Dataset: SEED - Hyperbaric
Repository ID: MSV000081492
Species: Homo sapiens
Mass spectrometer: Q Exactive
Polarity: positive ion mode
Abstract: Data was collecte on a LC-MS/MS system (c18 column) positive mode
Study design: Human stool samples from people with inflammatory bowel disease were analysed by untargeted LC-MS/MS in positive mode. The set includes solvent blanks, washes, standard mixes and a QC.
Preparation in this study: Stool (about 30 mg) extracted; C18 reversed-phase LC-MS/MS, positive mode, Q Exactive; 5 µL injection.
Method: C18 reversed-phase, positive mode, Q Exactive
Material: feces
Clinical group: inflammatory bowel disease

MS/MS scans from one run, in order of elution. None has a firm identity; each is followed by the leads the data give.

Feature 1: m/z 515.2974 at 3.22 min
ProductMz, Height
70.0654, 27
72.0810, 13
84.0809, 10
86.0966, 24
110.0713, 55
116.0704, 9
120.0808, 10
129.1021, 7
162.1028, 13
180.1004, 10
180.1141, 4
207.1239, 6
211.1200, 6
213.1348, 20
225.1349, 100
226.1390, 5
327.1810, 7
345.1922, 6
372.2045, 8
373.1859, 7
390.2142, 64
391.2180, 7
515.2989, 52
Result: By mass alone: 120.0808 C8H10N+, 116.0704 C5H10NO2+, 110.0713 C5H8N3+, 86.0966 C5H12N+, 84.0809 C5H10N+, 72.0810 C4H10N+, 70.0654 C4H8N+. Possible markers: 110.0713 (histidine immonium), 86.0966 (leucine or isoleucine immonium), 70.0654 (proline immonium).

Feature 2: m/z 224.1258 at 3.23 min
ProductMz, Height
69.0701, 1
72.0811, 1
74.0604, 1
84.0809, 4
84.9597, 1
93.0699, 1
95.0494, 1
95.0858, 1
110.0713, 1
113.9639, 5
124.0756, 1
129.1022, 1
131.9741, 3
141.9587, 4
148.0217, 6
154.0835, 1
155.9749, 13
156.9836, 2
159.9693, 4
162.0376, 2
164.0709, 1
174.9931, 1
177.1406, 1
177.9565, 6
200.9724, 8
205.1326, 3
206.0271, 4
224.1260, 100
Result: Ion formula C10H19NNaO3+; adduct and structure open. This ion alone may not settle the call.

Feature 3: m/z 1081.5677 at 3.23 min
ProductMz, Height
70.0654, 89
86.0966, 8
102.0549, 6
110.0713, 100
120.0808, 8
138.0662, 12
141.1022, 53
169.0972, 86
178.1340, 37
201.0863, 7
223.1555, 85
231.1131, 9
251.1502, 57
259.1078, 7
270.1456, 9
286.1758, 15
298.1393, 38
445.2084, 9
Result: By mass alone: 138.0662 C6H8N3O+, 120.0808 C8H10N+, 110.0713 C5H8N3+, 102.0549 C4H8NO2+, 86.0966 C5H12N+, 70.0654 C4H8N+. Possible markers: 110.0713 (histidine immonium), 70.0654 (proline immonium).

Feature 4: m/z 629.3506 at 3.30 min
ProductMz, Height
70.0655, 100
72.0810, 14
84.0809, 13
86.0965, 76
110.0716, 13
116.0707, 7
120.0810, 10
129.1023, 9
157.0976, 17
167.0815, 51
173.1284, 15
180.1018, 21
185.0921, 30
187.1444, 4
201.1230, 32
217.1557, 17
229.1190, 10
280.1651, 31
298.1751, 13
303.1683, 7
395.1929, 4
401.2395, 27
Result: By mass alone: 129.1023 C6H13N2O+, 120.0810 C8H10N+, 116.0707 C5H10NO2+, 86.0965 C5H12N+, 84.0809 C5H10N+, 72.0810 C4H10N+, 70.0655 C4H8N+. Possible markers: 86.0965 (leucine or isoleucine immonium), 70.0655 (proline immonium). Tentative formulas, best first: C28H49N6O10+ 0.13.

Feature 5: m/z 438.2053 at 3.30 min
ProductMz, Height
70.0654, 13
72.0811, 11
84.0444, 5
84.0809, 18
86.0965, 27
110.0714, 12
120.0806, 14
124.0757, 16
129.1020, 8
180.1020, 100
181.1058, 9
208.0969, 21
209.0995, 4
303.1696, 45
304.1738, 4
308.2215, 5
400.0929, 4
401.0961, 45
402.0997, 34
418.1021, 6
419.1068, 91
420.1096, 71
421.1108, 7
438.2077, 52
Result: By mass alone: 124.0757 C7H10NO+, 120.0806 C8H10N+, 110.0714 C5H8N3+, 86.0965 C5H12N+, 84.0809 C5H10N+, 72.0811 C4H10N+, 70.0654 C4H8N+. Possible markers: 86.0965 (leucine or isoleucine immonium), 84.0809 (lysine or pipecolate immonium).

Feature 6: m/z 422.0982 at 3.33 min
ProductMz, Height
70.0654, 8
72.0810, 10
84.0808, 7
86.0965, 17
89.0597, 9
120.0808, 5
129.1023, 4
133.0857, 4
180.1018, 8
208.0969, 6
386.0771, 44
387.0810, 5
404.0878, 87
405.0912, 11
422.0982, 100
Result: Neutral losses: H2O to 404.0878, 2 H2O to 386.0771. Tentative formulas, best first: C21H16N3O7+ 0.81. If C21H16N3O7+: main product ions: 404.0878 C21H14N3O6+, 386.0771 C21H12N3O5+. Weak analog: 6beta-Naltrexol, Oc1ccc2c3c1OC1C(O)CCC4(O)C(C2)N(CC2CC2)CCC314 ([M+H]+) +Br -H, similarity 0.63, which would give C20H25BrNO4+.

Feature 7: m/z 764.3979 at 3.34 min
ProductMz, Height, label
70.0654, 100, C4H8N+
72.0810, 38, C4H10N+
86.0965, 11, C5H12N+
125.0710, 47, C6H9N2O+
129.1022, 6, C6H13N2O+
136.0757, 70, C8H10NO+
159.0780, 6, 
159.0916, 44, C10H11N2+
171.1493, 33, C9H19N2O+
180.1017, 8, C10H14NO2+
199.1442, 25, C10H19N2O2+
233.1283, 9, C13H17N2O2+
256.1449, 46, C15H18N3O+
261.1233, 10, C14H17N2O3+
284.1391, 64, C16H18N3O2+
285.1420, 6, 
289.1179, 20, C15H17N2O4+
306.1442, 15, C15H20N3O4+
385.1871, 21, 
403.1973, 67, 
404.2001, 10, 
566.2599, 8, 
Result: Likely CC(C)C(N)C(=O)NC(C(=O)NC(Cc1ccc(O)cc1)C(=O)N1CCCC1C(=O)NC(Cc1c[nH]c2ccccc12)C(=O)NC(C(=O)O)C(C)O)C(C)C or a close isomer (C39H53N7O9, [M+H]+). Class: Polypeptides. (p = 0.78).
Structure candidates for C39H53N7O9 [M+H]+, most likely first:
CC(C)C(N)C(=O)NC(C(=O)NC(Cc1ccc(O)cc1)C(=O)N1CCCC1C(=O)NC(Cc1c[nH]c2ccccc12)C(=O)NC(C(=O)O)C(C)O)C(C)C 78%
none of these 22%

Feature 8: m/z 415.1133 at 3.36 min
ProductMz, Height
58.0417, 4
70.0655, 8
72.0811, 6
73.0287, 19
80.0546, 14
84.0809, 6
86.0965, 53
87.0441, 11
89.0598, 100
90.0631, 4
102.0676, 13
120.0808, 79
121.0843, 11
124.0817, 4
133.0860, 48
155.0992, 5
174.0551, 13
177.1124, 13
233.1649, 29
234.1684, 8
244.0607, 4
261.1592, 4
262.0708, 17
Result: By mass alone: 133.0860 C6H13O3+, 120.0808 C8H10N+, 89.0598 C4H9O2+, 87.0441 C4H7O2+, 86.0965 C5H12N+, 84.0809 C5H10N+, 73.0287 C3H5O2+, 72.0811 C4H10N+, 70.0655 C4H8N+. Possible markers: 133.0860 (polyethylene glycol unit), 120.0808 (phenylalanine immonium), 89.0598 (polyethylene glycol unit).

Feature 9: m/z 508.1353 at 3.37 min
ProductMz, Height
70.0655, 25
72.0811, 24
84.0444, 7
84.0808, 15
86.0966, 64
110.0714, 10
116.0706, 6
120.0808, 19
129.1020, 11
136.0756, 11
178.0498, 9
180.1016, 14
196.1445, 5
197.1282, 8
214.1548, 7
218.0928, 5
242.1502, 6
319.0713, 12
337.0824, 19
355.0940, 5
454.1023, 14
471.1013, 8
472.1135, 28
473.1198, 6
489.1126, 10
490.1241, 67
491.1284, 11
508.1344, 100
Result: Neutral losses: H2O to 490.1241, 2 H2O to 472.1135, 3 H2O to 454.1023. By mass alone: 120.0808 C8H10N+, 116.0706 C5H10NO2+, 86.0966 C5H12N+, 84.0808 C5H10N+, 84.0444 C4H6NO+, 72.0811 C4H10N+, 70.0655 C4H8N+. Possible markers: 120.0808 (phenylalanine immonium), 86.0966 (leucine or isoleucine immonium), 84.0808 (lysine or pipecolate immonium). Tentative formulas, best first: C20H27N3NaO9S+ 0.36; C25H22N3O9+ 0.32; C22H23FN3O10+ 0.19.

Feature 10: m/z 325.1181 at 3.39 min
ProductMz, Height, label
70.0655, 13, C4H8N+
72.0810, 6, C4H10N+
84.0809, 12, C5H10N+
86.0966, 19, 
110.0714, 8, 
116.0708, 17, C5H10NO2+
120.0809, 10, C8H10N+
124.0761, 10, C7H10NO+
146.0572, 5, 
159.0922, 7, C10H11N2+ (C8H6O4 lost)
160.0757, 7, C10H10NO+ (C8H7NO3 lost)
162.0553, 14, C9H8NO2+ (C9H9NO2 lost)
164.0705, 5, C9H10NO2+ (C9H7NO2 lost)
177.1019, 6, C10H13N2O+ (C8H4O3 lost)
180.0656, 100, C9H10NO3+ (C9H7NO lost)
180.1006, 5, 
182.0816, 5, C9H12NO3+ (C9H5NO lost)
182.1177, 50, 
202.0840, 25, 
289.0973, 7, C18H13N2O2+ (2 H2O lost)
307.1065, 10, C18H15N2O3+ (H2O lost)
307.1427, 7, 
Result: C18H17N2O4+; most likely C18H16N2O4 as [M+H]+. No structure assigned. (p = 0.74)

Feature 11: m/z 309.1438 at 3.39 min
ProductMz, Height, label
86.0966, 48, C5H12N+
128.1071, 100, C7H14NO+ (C8H7NO4 lost)
129.1106, 4, 
156.1021, 13, C8H14NO2+ (C7H7NO3 lost)
261.0867, 6, C13H13N2O4+ (C2H8O lost)
Result: Best ion formula, uncertain: C15H21N2O5+. This spectrum alone may not be enough to confirm it. (p = 0.83).
Structure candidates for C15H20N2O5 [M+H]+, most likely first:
COC(=O)CC(N)C(=O)NC(Cc1ccccc1)C(=O)OC 35%
none of these 65%

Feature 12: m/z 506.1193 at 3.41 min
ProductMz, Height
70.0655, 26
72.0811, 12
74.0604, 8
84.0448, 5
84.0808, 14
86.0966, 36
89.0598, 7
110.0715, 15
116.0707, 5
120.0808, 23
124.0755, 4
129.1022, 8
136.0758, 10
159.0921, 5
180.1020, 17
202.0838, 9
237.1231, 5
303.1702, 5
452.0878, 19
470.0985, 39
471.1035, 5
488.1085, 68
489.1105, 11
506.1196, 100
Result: Neutral losses: H2O to 488.1085, 2 H2O to 470.0985, 3 H2O to 452.0878. By mass alone: 159.0921 C10H11N2+, 136.0758 C8H10NO+, 120.0808 C8H10N+, 116.0707 C5H10NO2+, 89.0598 C4H9O2+, 86.0966 C5H12N+, 84.0808 C5H10N+, 84.0448 C4H6NO+, 74.0604 C3H8NO+, 72.0811 C4H10N+, 70.0655 C4H8N+. Possible markers: 120.0808 (phenylalanine immonium), 86.0966 (leucine or isoleucine immonium), 84.0808 (lysine or pipecolate immonium). Tentative formulas, best first: C25H20N3O9+ 0.37.

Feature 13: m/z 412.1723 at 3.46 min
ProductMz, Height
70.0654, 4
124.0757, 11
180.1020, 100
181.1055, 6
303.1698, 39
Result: By mass alone: 124.0757 C7H10NO+. Tentative formulas, best first: C19H30N3O3S2+ 0.42.

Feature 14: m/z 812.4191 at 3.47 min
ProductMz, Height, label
70.0654, 80, C4H8N+
74.0604, 4, C3H8NO+
86.0965, 19, C5H12N+
120.0808, 100, C8H10N+
121.0843, 5, 
171.1129, 30, C8H15N2O2+
181.0968, 5, C9H13N2O2+
185.0920, 9, C8H13N2O3+
199.1078, 42, C9H15N2O3+
203.1027, 9, C8H15N2O4+
207.1124, 7, C11H15N2O2+
217.1347, 5, C13H17N2O+
221.1133, 14, C8H17N2O5+
233.1649, 39, C14H21N2O+
245.1283, 5, C14H17N2O2+
261.1595, 25, C15H21N2O2+
282.1443, 16, C13H20N3O4+
300.1549, 9, C13H22N3O5+
318.1657, 79, C13H24N3O6+
319.1695, 5, 
330.1808, 27, C18H24N3O3+
348.1921, 12, 
449.2561, 4, 
465.2356, 5, 
Result: C40H58N7O11+; most likely C40H57N7O11 as [M+H]+. No structure assigned. Class: Polypeptides. (p = 0.89)

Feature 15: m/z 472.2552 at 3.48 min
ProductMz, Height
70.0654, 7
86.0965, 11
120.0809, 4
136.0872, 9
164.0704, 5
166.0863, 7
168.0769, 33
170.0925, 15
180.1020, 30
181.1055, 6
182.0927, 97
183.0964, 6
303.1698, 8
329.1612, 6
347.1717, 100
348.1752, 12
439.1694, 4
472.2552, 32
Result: By mass alone: 86.0965 C5H12N+, 70.0654 C4H8N+.

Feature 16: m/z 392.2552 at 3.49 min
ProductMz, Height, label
57.0704, 9, C4H9+
70.0654, 18, C4H8N+
71.0858, 13, C5H11+
72.0812, 10, C4H10N+
84.0808, 17, C5H10N+
86.0966, 66, C5H12N+
110.0716, 13, C5H8N3+
120.0808, 100, C8H10N+
121.0842, 9, 
129.1022, 9, C6H13N2O+
149.0235, 89, C8H5O3+
150.0269, 16, 
166.0867, 5, C9H12NO2+
167.0348, 10, C8H7O4+
180.1023, 13, C10H14NO2+
232.0968, 6, C13H14NO3+ (C8H20N2O lost)
233.1650, 44, C14H21N2O+ (C7H13NO3 lost)
245.1860, 8, C12H25N2O3+ (C9H9NO lost)
261.1602, 16, C15H21N2O2+ (C6H13NO2 lost)
357.0872, 9, 
375.0986, 19, 
Result: [M+H]+ of C21H33N3O4; a weak lead is Leu-Phe-Ile, CCC(C)C(NC(=O)C(Cc1ccccc1)NC(=O)C(N)CC(C)C)C(=O)O or something close to it. (p = 0.52).
Structure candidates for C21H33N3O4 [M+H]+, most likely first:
Ile-Phe-Ile, CCC(C)C(N)C(=O)NC(Cc1ccccc1)C(=O)NC(C(=O)O)C(C)CC 9%
Leu-Phe-Ile, CCC(C)C(NC(=O)C(Cc1ccccc1)NC(=O)C(N)CC(C)C)C(=O)O 7%
Leu-Phe-Leu, CC(C)CC(N)C(=O)NC(Cc1ccccc1)C(=O)NC(CC(C)C)C(=O)O 5%
Ile-Phe-Leu, CCC(C)C(N)C(=O)NC(Cc1ccccc1)C(=O)NC(CC(C)C)C(=O)O 3%
none of these 76%

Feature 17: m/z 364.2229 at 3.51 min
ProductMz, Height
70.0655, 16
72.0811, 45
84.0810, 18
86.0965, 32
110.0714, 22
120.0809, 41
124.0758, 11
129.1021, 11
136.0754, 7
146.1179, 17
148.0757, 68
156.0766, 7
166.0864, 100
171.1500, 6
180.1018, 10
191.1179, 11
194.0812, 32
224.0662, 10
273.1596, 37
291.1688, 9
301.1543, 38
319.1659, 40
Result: Neutral losses: C2H7N to 319.1659, C3H9NO2 to 273.1596. Tentative formulas, best first: C19H30N3O4+ 0.71. If right, neutral C19H29N3O4, [M+H]+. If C19H30N3O4+: peaks explained: 319.1659 C17H23N2O4+, 301.1543 C17H21N2O3+, 273.1596 C16H21N2O2+, 224.0662 C9H10N3O4+, 194.0812 C10H12NO3+, 191.1179 C11H15N2O+, 180.1018 C10H14NO2+, 171.1500 C9H19N2O+, 166.0864 C9H12NO2+, 156.0766 C6H10N3O2+, 148.0757 C9H10NO+, 146.1179 C7H16NO2+, 136.0754 C8H10NO+, 129.1021 C6H13N2O+, 124.0758 C7H10NO+, 120.0809 C8H10N+, 110.0714 C5H8N3+, 86.0965 C5H12N+, 84.0810 C5H10N+, 72.0811 C4H10N+, 70.0655 C4H8N+.

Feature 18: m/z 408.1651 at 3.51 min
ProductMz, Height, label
70.0654, 38, C4H8N+
72.0810, 23, C4H10N+
84.0808, 27, C5H10N+
86.0965, 49, C5H12N+
110.0712, 27, 
116.0704, 5, C5H10NO2+
120.0806, 25, C8H10N+
124.0761, 16, C7H10NO+
129.1021, 21, 
136.0756, 18, C8H10NO+
137.0599, 25, C8H9O2+
166.0864, 40, C9H12NO2+
167.0902, 8, 
180.1019, 29, C10H14NO2+
192.1019, 100, C11H14NO2+
193.1051, 23, 
219.0650, 10, C12H11O4+ (C8H15NO4 lost)
234.1118, 19, C13H16NO3+ (C7H10O5 lost)
235.1160, 8, 
246.1125, 5, C14H16NO3+ (C6H10O5 lost)
264.1238, 19, C14H18NO4+ (C6H8O4 lost)
265.1272, 5, 
282.1335, 71, C14H20NO5+ (C6H6O3 lost)
283.1373, 31, 
318.1873, 4, 
327.1217, 16, C19H19O5+ (CH7NO3 lost)
355.1176, 21, C20H19O6+ (2 H2O + NH3 lost)
373.1287, 9, C20H21O7+ (H2O + NH3 lost)
Result: Best ion formula, uncertain: C20H26NO8+. (p = 0.88)

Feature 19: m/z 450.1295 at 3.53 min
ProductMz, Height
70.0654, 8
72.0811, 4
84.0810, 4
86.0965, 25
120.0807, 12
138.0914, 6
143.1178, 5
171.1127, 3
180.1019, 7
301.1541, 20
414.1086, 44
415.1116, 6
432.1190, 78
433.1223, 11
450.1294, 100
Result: Neutral losses: H2O to 432.1190, 2 H2O to 414.1086. By mass alone: 138.0914 C8H12NO+, 120.0807 C8H10N+, 86.0965 C5H12N+, 72.0811 C4H10N+, 70.0654 C4H8N+. Possible markers: 120.0807 (phenylalanine immonium), 86.0965 (leucine or isoleucine immonium). Tentative formulas, best first: C20H21FN3O8+ 0.21; C18H25N3NaO7S+ 0.09.
